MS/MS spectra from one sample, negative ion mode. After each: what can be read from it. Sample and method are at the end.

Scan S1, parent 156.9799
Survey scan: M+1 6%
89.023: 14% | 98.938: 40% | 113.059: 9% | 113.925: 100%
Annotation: Reads as inorganic or metal-containing ion. RT 1969 s. Collision energy 21.5.

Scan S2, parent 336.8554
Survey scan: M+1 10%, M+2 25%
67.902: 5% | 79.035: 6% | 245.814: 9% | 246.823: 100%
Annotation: Reads as inorganic or metal-containing ion. RT 1970 s. Collision energy 21.5.

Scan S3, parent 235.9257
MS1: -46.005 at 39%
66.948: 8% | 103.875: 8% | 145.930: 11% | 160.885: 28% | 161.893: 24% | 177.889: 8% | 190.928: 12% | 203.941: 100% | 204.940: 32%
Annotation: Reads as inorganic or metal-containing ion. RT 1970 s. Collision energy 21.5.

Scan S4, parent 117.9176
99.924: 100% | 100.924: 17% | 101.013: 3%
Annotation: Reads as inorganic or metal-containing ion. A better scan would help confirm this. The spectrum may be mixed. RT 1970 s. Collision energy 21.5.

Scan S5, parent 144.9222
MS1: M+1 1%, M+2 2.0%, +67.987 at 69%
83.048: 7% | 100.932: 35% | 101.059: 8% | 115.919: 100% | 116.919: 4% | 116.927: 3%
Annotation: Reads as inorganic or metal-containing ion. RT 1971 s. Collision energy 21.5.

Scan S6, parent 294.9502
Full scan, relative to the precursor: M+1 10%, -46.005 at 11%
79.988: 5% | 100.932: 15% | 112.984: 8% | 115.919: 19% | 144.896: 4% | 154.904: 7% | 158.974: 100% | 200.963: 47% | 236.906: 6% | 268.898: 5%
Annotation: Reads as inorganic or metal-containing ion. RT 1971 s. Collision energy 21.5.

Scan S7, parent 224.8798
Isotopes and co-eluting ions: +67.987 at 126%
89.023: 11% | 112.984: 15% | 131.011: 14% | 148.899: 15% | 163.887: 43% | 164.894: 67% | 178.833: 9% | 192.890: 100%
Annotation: Reads as inorganic or metal-containing ion. RT 1971 s. Collision energy 21.5.

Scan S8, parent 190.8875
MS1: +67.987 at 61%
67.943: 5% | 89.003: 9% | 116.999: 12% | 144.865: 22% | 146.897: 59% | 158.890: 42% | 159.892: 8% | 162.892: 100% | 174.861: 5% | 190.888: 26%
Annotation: Reads as inorganic or metal-containing ion. RT 1971 s. Collision energy 21.5.

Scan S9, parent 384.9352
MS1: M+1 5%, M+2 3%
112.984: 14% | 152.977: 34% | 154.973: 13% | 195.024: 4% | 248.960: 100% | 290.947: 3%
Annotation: Reads as inorganic or metal-containing ion. RT 1972 s. Collision energy 21.5.

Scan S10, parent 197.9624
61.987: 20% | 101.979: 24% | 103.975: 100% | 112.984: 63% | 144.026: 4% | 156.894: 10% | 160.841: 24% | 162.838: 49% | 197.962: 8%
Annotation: Reads as inorganic or metal-containing ion. RT 1972 s. Collision energy 21.5.

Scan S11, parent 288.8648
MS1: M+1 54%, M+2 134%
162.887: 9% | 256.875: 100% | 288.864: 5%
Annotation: Reads as inorganic or metal-containing ion. A better scan would help confirm this. RT 1972 s. Collision energy 21.5.

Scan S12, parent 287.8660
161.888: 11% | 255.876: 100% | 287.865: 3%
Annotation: Reads as inorganic or metal-containing ion. RT 1972 s. Collision energy 21.5.

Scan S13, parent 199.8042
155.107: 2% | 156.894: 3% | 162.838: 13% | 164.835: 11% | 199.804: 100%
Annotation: Reads as inorganic or metal-containing ion. A better scan would help confirm this. RT 1973 s. Collision energy 21.5.

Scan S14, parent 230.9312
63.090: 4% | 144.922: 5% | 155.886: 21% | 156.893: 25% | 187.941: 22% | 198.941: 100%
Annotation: Reads as inorganic or metal-containing ion. RT 1973 s. Collision energy 21.5.

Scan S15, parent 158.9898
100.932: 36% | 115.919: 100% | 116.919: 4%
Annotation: Reads as inorganic or metal-containing ion. The spectrum may be mixed. RT 1974 s. Collision energy 21.5.

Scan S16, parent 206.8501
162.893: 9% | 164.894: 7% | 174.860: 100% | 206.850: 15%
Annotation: Reads as inorganic or metal-containing ion. RT 1975 s. Collision energy 21.5.

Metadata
Sample origin: Solanum lycopersicum
MS platform: Thermo Q Exactive Plus Orbitrap
Preparation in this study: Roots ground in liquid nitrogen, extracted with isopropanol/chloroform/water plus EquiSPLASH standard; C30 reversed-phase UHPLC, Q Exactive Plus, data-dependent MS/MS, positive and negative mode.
Method: C30 reversed phase, negative mode
Treatment: control (no waterlogging)
Material: roots
Extract: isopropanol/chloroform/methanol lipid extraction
Strain: Moneymaker
Data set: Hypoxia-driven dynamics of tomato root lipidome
